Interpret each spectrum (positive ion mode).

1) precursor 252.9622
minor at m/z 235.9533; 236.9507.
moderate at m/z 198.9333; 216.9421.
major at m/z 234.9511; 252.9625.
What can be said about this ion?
Likely inorganic or metal-containing ion. Confidence 0.80. Retention time: 0.8 min.

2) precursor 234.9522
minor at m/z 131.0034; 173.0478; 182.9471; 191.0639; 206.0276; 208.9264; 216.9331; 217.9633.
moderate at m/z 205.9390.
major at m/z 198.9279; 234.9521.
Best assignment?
Likely inorganic or metal-containing ion. A better scan would help confirm this. Confidence 0.78. Retention time: 0.8 min.

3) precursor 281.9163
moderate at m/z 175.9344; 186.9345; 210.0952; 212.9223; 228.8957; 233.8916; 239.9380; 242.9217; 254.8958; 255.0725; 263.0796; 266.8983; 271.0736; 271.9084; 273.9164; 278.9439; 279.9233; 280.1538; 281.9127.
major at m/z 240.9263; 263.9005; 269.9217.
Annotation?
Likely inorganic or metal-containing ion. A better scan would help confirm this. Confidence 0.74. Retention time: 0.8 min.

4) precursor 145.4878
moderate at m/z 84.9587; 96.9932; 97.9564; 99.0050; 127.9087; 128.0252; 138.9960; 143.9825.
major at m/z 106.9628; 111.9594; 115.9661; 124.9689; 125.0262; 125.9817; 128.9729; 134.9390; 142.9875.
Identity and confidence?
Likely inorganic or metal-containing ion. A better scan would help confirm this. Confidence 0.66. Retention time: 0.9 min.

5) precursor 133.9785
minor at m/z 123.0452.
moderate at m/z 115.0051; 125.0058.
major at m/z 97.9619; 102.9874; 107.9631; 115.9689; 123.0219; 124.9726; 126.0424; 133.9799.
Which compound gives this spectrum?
Likely inorganic or metal-containing ion. A better scan would help confirm this. Confidence 0.66. Retention time: 1.0 min.

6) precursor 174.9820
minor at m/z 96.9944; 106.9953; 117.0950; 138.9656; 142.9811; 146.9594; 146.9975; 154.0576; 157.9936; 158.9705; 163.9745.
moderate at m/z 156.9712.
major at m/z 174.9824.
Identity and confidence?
Likely inorganic or metal-containing ion. A better scan would help confirm this. Confidence 0.78. Retention time: 1.0 min.

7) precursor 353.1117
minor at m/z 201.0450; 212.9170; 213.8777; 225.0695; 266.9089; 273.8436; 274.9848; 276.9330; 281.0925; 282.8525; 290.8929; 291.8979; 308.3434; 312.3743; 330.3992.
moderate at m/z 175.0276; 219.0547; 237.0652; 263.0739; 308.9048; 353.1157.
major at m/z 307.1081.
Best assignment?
Losses from the precursor: CH2O2 to 307.1081. Formula candidates: C19H17N2O5+ (score 0.34, explains 45%). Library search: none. Retention time: 1.0 min.

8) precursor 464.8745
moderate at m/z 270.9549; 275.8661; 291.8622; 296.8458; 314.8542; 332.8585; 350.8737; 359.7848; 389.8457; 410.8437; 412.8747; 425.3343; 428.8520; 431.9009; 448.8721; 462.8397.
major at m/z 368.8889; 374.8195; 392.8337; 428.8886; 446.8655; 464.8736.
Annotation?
Losses from the precursor: H2O to 446.8655, 2 H2O to 428.8520, 3 H2O to 410.8437, C2H5NO2 to 389.8457. No formula scored well. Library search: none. Retention time: 1.0 min.

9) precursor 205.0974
minor at m/z 86.0602 [C4H8NO+]; 114.0552 [C5H8NO2+]; 132.0814 [C9H10N+]; 133.9200; 146.0601 [C9H8NO+]; 147.0651; 159.0902 [C10H11N2+]; 170.0573; 172.9668; 192.9594; 201.9658.
moderate at m/z 134.9449; 189.0744; 205.0955 [precursor].
major at m/z 188.0712 [C11H10NO2+].
Best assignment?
C11H13N2O2+; most likely C11H12N2O2 as [M+H]+. No structure assigned. Confidence 0.82. Retention time: 1.1 min.
Structure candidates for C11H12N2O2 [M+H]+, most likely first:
  Tryptophan, NC(Cc1c[nH]c2ccccc12)C(=O)O, p=0.14
  other, p=0.86

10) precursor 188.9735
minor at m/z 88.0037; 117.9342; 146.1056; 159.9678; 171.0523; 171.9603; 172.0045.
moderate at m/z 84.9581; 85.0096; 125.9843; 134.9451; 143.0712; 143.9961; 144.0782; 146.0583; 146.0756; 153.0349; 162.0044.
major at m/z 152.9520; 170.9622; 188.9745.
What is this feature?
Likely inorganic or metal-containing ion. A better scan would help confirm this. Confidence 0.78. Retention time: 1.1 min.

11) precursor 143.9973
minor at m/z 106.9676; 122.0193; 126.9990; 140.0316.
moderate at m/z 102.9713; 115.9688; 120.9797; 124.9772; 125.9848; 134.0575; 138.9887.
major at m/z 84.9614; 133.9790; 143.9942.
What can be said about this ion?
Likely inorganic or metal-containing ion. Confidence 0.80. Retention time: 1.1 min.

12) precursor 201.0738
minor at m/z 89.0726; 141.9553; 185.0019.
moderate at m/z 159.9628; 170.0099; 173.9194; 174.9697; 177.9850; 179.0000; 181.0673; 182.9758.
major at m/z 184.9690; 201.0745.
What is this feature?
Likely inorganic or metal-containing ion. A better scan would help confirm this. Confidence 0.78. Retention time: 1.2 min.

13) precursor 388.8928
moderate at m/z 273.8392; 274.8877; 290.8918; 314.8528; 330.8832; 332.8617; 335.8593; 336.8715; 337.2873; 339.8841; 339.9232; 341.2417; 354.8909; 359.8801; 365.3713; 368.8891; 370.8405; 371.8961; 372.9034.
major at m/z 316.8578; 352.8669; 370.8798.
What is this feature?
Losses from the precursor: H2O to 370.8798, HF to 368.8891. No formula scored well. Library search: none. Retention time: 1.2 min.

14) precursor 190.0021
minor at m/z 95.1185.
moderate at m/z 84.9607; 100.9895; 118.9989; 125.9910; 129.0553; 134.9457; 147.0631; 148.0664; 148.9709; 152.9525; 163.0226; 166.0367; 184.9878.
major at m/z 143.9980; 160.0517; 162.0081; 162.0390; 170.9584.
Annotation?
Losses from the precursor: CO to 162.0081, CH2O2 to 143.9980. No formula scored well. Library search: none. Retention time: 1.2 min.

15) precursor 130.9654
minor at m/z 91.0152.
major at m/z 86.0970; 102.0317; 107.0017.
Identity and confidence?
Likely inorganic or metal-containing ion. A better scan would help confirm this. Confidence 0.73. Retention time: 1.2 min.

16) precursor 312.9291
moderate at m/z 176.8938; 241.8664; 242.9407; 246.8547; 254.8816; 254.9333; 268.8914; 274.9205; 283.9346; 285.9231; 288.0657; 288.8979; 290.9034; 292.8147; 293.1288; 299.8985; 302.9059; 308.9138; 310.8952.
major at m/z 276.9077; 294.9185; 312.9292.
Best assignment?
Likely inorganic or metal-containing ion. A better scan would help confirm this. Confidence 0.67. Retention time: 1.3 min.

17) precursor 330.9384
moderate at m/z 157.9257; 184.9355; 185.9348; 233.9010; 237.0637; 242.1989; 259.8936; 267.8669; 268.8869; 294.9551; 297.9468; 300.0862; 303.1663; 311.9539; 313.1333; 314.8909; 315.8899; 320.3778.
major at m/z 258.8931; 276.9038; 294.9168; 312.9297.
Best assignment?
Losses from the precursor: H2O to 312.9297, 2 H2O to 294.9168. No formula scored well. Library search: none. Retention time: 1.3 min.

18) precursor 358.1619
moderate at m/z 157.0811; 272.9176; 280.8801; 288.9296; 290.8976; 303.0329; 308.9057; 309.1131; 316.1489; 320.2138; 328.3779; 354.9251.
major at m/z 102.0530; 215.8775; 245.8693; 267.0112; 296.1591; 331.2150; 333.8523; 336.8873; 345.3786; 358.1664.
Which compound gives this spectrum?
Losses from the precursor: C2H2O to 316.1489. No formula scored well. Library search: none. Retention time: 1.3 min.

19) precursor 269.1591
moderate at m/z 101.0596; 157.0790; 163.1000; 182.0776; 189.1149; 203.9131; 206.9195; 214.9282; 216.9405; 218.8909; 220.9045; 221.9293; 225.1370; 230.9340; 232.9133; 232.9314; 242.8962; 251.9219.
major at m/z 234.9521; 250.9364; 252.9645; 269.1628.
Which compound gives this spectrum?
Best ion formula, uncertain: C11H25O7+. A better scan would help confirm this. Much of the strong signal is not assigned to this ion. Retention time: 1.3 min.

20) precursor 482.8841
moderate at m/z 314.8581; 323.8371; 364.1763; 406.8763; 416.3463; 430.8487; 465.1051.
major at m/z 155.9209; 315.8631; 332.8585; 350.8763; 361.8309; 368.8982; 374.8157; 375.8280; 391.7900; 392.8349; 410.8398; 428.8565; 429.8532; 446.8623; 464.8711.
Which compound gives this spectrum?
Losses from the precursor: H2O to 464.8711, 2 H2O to 446.8623. No formula scored well. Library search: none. Retention time: 1.3 min.

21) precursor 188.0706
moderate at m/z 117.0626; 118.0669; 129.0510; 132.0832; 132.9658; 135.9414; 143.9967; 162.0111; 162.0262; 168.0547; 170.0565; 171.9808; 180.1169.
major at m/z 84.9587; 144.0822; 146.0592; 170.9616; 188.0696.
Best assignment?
Ion formula C11H10NO2+; adduct and structure open. Much of the strong signal is not assigned to this ion. Retention time: 1.3 min.

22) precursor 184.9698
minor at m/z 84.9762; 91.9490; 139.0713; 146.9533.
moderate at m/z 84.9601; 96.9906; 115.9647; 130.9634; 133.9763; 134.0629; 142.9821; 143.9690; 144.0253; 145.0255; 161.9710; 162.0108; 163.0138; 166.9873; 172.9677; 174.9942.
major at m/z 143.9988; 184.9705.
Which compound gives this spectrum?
Likely inorganic or metal-containing ion. A better scan would help confirm this. Confidence 0.76. Retention time: 1.3 min.

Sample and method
Species: Homo sapiens
MS platform: maXis
Clinical group: healthy
Material: facial skin swab
Method: C18 reverse phase, ESI positive, maXis
Extract: ethanol-water 1:1
Title: Shiseido skin samples
Tags: skin, beauty products
